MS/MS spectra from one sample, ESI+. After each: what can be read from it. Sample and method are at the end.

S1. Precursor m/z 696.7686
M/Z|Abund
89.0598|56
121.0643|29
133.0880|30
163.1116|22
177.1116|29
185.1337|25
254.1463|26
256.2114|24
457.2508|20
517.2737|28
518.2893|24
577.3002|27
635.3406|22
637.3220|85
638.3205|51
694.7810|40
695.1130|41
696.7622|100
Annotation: Small ions: 89.0598 C4H9O2+. No formula scored well. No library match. Retention time: 367 s.

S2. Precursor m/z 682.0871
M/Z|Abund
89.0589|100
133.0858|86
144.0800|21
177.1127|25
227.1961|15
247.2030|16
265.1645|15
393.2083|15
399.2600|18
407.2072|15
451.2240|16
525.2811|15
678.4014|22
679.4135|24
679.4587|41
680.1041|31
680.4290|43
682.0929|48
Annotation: Small ions: 144.0800 C10H10N+, 89.0589 C4H9O2+. No formula scored well. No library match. Retention time: 367 s.

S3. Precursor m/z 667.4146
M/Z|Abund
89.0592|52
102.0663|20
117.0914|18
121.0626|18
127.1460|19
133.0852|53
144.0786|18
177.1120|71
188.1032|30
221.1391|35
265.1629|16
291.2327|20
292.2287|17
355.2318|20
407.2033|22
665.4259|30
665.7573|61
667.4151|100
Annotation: Small ions: 117.0914 C6H13O2+, 89.0592 C4H9O2+. No formula scored well. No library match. Retention time: 367 s.

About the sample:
Organism: Homo sapiens
Instrument: maXis impact HD
Study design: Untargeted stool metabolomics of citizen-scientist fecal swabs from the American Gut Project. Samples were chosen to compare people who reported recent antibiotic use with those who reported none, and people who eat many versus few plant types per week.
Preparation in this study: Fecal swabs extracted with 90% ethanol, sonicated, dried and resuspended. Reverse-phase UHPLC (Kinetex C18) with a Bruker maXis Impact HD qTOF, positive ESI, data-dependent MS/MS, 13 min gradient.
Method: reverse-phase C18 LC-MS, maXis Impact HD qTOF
Material: stool (fecal swab)
Extract: 90% ethanol-water
Title: American Gut Phase 1 - Metabolomics
Repository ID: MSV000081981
